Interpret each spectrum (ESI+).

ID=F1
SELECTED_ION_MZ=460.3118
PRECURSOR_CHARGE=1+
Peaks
59.0497 : 17 = C3H7O+
74.0970 : 46
80.9424 : 5
83.0496 : 6 = C5H7O+
87.0445 : 16 = C4H7O2+
89.0602 : 100 = C4H9O2+
92.9978 : 5
94.0198 : 5
133.0860 : 45 = C6H13O3+
333.1508 : 6
-> Ion formula probably C20H46NO10+. It comes off at 236 s.

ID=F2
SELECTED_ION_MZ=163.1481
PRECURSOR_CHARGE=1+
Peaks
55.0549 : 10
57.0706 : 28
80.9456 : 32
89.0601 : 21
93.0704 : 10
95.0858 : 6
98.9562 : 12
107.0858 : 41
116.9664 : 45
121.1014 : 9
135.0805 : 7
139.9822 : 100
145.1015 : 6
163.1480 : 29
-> The ion is C12H19+. Much of the strong signal is not assigned to this ion. It comes off at 236 s.

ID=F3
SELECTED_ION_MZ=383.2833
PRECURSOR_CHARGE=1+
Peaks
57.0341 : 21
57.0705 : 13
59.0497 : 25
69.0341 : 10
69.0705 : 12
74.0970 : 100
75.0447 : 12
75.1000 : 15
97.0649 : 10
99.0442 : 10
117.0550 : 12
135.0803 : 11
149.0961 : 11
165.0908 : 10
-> Small ions: 149.0961 C10H13O+, 135.0803 C9H11O+, 117.0550 C5H9O3+, 99.0442 C5H7O2+, 97.0649 C6H9O+. It comes off at 258 s.

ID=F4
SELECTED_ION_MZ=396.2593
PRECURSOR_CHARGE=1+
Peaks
57.0340 : 4
57.0705 : 12 = C4H9+
60.0394 : 4
74.0970 : 100 = C4H12N+
87.0442 : 6 = C4H7O2+
103.9221 : 3
115.0751 : 4
123.0795 : 4
297.1476 : 4
303.3228 : 4
333.1328 : 7
343.1533 : 5
361.1672 : 5
-> Ion formula probably C18H38NO8+. Another ion of the same compound would help confirm this. It comes off at 270 s.

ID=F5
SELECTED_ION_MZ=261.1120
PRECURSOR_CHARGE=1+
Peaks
69.0339 : 12 = C4H5O+ loss of C11H12O3
113.0599 : 55 = C6H9O2+ loss of C9H8O2
131.0495 : 14 = C9H7O+ loss of C6H10O3
145.1004 : 11 = C11H13+ loss of C4H4O4
155.1066 : 58
173.0956 : 9 = C12H13O+ loss of C3H4O3
189.0545 : 100 = C11H9O3+ loss of C4H8O
201.0903 : 9 = C13H13O2+ loss of C2H4O2
201.1266 : 11
215.1063 : 14 = C14H15O2+ loss of CH2O2
215.1425 : 10
243.1013 : 13 = C15H15O3+ loss of H2O
243.1375 : 9
261.1082 : 14
-> C15H17O4+; most likely C15H16O4 as [M+H]+. No structure assigned. Class: Coumarins and derivatives. It comes off at 307 s.

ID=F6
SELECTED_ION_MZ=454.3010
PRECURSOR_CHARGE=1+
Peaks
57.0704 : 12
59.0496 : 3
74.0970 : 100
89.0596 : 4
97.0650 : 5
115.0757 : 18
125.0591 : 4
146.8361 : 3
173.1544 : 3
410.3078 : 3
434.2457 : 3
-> Small ions: 115.0757 C6H11O2+, 57.0704 C4H9+. It comes off at 314 s.

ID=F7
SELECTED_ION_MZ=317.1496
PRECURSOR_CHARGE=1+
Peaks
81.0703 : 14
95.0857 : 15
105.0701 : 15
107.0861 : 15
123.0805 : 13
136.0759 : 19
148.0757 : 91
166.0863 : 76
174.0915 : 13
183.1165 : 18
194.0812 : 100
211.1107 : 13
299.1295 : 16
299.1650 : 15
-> Tentative formulas, best first: C17H21N2O4+ (84% of fragment height). If right, neutral C17H20N2O4, [M+H]+. Under C17H21N2O4+: peaks explained: 194.0812 C10H12NO3+, 183.1165 C14H15+, 174.0915 C11H12NO+, 166.0863 C9H12NO2+, 148.0757 C9H10NO+, 136.0759 C8H10NO+, 123.0805 C8H11O+, 107.0861 C8H11+, 105.0701 C8H9+, 95.0857 C7H11+, 81.0703 C6H9+. It comes off at 314 s.

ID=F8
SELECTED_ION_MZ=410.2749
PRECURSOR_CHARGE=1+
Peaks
57.0705 : 10 = C4H9+
59.0498 : 9 = C3H7O+
74.0971 : 100 = C4H12N+
90.9141 : 3
104.0124 : 4
107.0856 : 4
117.0548 : 8 = C5H9O3+
157.9305 : 3
291.7998 : 4
303.3024 : 4
303.3394 : 5
311.1662 : 3
347.1475 : 5
375.1416 : 5
-> Ion formula probably C19H40NO8+. Another ion of the same compound would help confirm this. It comes off at 317 s.

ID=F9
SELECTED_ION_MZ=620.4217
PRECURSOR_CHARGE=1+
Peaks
59.0498 : 13 = C3H7O+
61.0392 : 6
74.0971 : 14
87.0446 : 28 = C4H7O2+
89.0602 : 100 = C4H9O2+
107.0705 : 7 = C4H11O3+
133.0858 : 41 = C6H13O3+
134.0607 : 6
177.1123 : 9 = C8H17O4+
615.1233 : 8
-> C28H62NO13+; most likely C28H58O13 as [M+NH4]+. No structure assigned. Class: Organooxygen compounds. It comes off at 322 s.
Ranked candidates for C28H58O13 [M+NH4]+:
- COCCOCCOCCOCCOCCOCCOCCOCCOCCOCCOCCOCCOC(C)C, p=10%
- something else, p=90%

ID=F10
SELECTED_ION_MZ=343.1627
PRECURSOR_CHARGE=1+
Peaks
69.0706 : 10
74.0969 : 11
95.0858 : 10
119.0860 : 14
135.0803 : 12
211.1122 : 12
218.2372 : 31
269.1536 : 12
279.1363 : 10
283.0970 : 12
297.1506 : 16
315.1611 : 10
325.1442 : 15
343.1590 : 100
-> Small ions: 135.0803 C9H11O+, 119.0860 C9H11+, 95.0858 C7H11+, 74.0969 C4H12N+. It comes off at 324 s.

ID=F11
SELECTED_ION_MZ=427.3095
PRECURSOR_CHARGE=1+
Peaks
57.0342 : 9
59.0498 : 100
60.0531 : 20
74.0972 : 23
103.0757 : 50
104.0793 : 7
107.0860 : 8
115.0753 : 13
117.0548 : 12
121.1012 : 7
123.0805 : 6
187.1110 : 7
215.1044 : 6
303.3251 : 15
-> Ion formula probably C20H44NO8+. What was isolated is the M+1 isotope of that ion. It comes off at 351 s.

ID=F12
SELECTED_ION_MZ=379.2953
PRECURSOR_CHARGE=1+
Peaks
67.0548 : 35 = C5H7+
72.0813 : 100 = C4H10N+
81.0704 : 34 = C6H9+
107.0861 : 19 = C8H11+
109.1014 : 19 = C8H13+
119.0859 : 20 = C9H11+
135.0806 : 22 = C9H11O+
147.0807 : 21 = C10H11O+
163.0742 : 26
175.0761 : 28 = C11H11O2+
245.1901 : 25 = C17H25O+ loss of C5H14N2O2
273.1844 : 19
344.2581 : 76 = C22H34NO2+ loss of H2O + NH3
361.2848 : 85 = C22H37N2O2+ loss of H2O
-> C22H39N2O3+; most likely C22H38N2O3 as [M+H]+. No structure assigned. It comes off at 379 s.

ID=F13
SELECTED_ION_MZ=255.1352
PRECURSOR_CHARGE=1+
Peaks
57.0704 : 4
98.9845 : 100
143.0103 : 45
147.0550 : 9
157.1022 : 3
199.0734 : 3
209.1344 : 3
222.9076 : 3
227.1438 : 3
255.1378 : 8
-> Tentative formulas, best first: C10H24O5P+ (42% of fragment height). If right, neutral C10H23O5P, [M+H]+. Under C10H24O5P+: assigned ions: 143.0103 C2H8O5P+, 98.9845 H4O4P+, 57.0704 C4H9+. It comes off at 396 s.

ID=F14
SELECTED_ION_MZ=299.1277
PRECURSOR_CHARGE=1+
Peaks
81.0704 : 12 = C6H9+
107.0495 : 88 = C7H7O+ (piece *Cc1cccc(O)c1)
107.0858 : 12 = C8H11+ loss of C10H8O4
133.0648 : 100 = C9H9O+ loss of C9H10O3
145.1013 : 14 = C11H13+ loss of C7H6O4
169.1012 : 14 = C13H13+ loss of C5H6O4
171.1167 : 12 = C13H15+ loss of C5H4O4
183.1170 : 16 = C14H15+ loss of C4H4O4
197.1319 : 17 = C15H17+ loss of C3H2O4
211.1483 : 13 = C16H19+ loss of C2O4
253.1944 : 17
263.1069 : 13 = C18H15O2+ loss of 2 H2O
281.1549 : 15
299.1262 : 12 = C18H19O4+ precursor
-> Likely Enterolactone, O=C1OCC(Cc2cccc(O)c2)C1Cc1cccc(O)c1 (C18H18O4, [M+H]+). Class: Furanoid lignans. It comes off at 410 s.
Ranked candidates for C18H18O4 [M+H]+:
- Enterolactone, O=C1OCC(Cc2cccc(O)c2)C1Cc1cccc(O)c1, p=73%
- 4,5-bis[(3-hydroxyphenyl)methyl]oxolan-3-one, O=C1COC(Cc2cccc(O)c2)C1Cc1cccc(O)c1, p=4%
- something else, p=23%

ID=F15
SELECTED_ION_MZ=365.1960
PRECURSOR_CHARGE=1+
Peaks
59.0496 : 19 = C3H7O+
69.0705 : 100 = C5H9+
74.0968 : 12
81.0701 : 10 = C6H9+
95.0856 : 16 = C7H11+
97.0648 : 13 = C6H9O+
107.0856 : 10 = C8H11+
109.1013 : 13 = C8H13+
115.0759 : 37 = C6H11O2+
149.0959 : 12 = C10H13O+
155.1062 : 13 = C9H15O2+
179.1055 : 11
182.1896 : 35
301.1778 : 12
-> C20H29O6+; most likely C20H28O6 as [M+H]+. No structure assigned. It comes off at 413 s.

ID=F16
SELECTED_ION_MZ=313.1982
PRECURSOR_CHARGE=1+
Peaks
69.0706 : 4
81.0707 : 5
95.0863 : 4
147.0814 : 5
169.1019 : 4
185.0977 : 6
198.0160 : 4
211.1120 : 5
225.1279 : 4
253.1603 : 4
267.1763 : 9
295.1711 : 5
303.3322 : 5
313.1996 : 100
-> No annotation. It comes off at 441 s.

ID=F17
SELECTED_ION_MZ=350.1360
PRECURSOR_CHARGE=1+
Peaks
55.0498 : 5
57.0340 : 8 = C3H5O+
71.0497 : 7 = C4H7O+
74.0967 : 10 = C4H12N+
81.0702 : 7 = C6H9+
115.0752 : 9 = C6H11O2+
151.0757 : 7 = C9H11O2+ loss of C10H10NNaO2
182.0626 : 6
223.9353 : 6
286.1881 : 9
303.3284 : 12
350.1362 : 100 = C19H21NNaO4+ precursor
-> The ion is C19H21NNaO4+. Another ion of the same compound would help confirm this. It comes off at 454 s.

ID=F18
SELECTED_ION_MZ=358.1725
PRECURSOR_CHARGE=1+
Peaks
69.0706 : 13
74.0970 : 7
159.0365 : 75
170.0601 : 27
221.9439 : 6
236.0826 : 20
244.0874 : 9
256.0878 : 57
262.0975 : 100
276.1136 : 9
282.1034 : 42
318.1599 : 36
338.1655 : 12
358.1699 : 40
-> Precursor loses HF to 338.1655. Small ions: 74.0970 C4H12N+. It comes off at 467 s.

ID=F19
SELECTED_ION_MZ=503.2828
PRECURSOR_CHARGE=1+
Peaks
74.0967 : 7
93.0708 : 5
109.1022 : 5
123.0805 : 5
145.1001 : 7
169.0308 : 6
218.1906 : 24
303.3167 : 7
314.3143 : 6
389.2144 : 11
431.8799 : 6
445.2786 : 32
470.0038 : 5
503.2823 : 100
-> Small ions: 123.0805 C8H11O+, 74.0967 C4H12N+. It comes off at 477 s.

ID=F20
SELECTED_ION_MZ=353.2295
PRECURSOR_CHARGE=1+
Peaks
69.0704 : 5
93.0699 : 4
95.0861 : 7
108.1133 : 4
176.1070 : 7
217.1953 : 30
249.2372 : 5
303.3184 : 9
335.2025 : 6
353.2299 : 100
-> Small ions: 95.0861 C7H11+, 93.0699 C7H9+, 69.0704 C5H9+. It comes off at 507 s.

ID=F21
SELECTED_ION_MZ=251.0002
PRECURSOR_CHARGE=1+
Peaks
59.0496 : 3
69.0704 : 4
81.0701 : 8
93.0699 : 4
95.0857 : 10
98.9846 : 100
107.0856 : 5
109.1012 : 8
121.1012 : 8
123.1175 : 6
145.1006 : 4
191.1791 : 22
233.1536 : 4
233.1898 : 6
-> No annotation. It comes off at 531 s.

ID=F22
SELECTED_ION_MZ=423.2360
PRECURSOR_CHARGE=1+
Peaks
57.0707 : 4 = C4H9+
89.0602 : 25 = C4H9O2+
101.0962 : 4
103.0547 : 3
115.0548 : 4 = C9H7+
117.0702 : 32 = C9H9+
133.0860 : 7 = C6H13O3+
145.0648 : 34 = C10H9O+
173.0598 : 100 = C11H9O2+
195.1229 : 4
217.0864 : 12 = C13H13O3+
251.1850 : 7 = C12H27O5+ loss of C11H8O2
423.2355 : 8 = C23H35O7+ precursor
-> Ion formula probably C23H35O7+. It comes off at 539 s.

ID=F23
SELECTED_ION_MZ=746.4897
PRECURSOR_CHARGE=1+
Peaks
55.0185 : 4 = C3H3O+
57.0340 : 10 = C3H5O+
59.0499 : 43 = C3H7O+
73.0290 : 100 = C3H5O2+
74.0967 : 4
87.0446 : 90 = C4H7O2+
89.0604 : 4 = C4H9O2+
113.0597 : 17 = C6H9O2+
117.0547 : 4
117.0912 : 7 = C6H13O2+
131.0704 : 54 = C6H11O3+
145.0865 : 4
189.1130 : 5 = C9H17O4+
641.3570 : 4
-> Ion formula probably C35H72NO15+. It comes off at 539 s.

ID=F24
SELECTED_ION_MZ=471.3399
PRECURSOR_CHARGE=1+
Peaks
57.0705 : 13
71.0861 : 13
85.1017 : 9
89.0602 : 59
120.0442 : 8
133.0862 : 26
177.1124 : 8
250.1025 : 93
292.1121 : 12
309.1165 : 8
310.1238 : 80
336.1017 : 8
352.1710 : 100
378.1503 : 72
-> Small ions: 133.0862 C6H13O3+, 120.0442 C7H6NO+, 89.0602 C4H9O2+, 85.1017 C6H13+, 71.0861 C5H11+. Possible markers: 133.0862 (polyethylene glycol unit), 89.0602 (polyethylene glycol unit). It comes off at 585 s.

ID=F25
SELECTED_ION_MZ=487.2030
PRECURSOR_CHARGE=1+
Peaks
91.0547 : 10
155.0850 : 13 = C12H11+
173.0760 : 11 = C12H10F+
292.0768 : 52
294.1283 : 22
306.0895 : 8
306.1287 : 100
308.1437 : 44 = C23H18N+ loss of C6H10FNO4
334.0871 : 21 = C20H13FNO3+ loss of C9H15NO
348.1406 : 14 = C22H19FNO2+ loss of C7H9NO2
350.1548 : 11
352.0979 : 11
366.1505 : 70 = C22H21FNO3+ loss of C7H7NO
445.1577 : 10
-> C29H28FN2O4+; most likely C29H27FN2O4 as [M+H]+. No structure assigned. This scan alone may not settle the call. It comes off at 586 s.
Ranked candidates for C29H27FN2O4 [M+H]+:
- CC(C)c1c(C(=O)Nc2ccc(O)cc2)c(-c2ccccc2)c(-c2ccc(F)cc2)n1CCC(=O)O (in silico), p=16%
- something else, p=84%

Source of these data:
Source given for the study: environmental samples
MS platform: Q Exactive HF
Preparation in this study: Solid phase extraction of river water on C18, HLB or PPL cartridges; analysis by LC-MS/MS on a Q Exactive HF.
Extract: PPL solid phase extraction
Material: river water dissolved organic matter
Project: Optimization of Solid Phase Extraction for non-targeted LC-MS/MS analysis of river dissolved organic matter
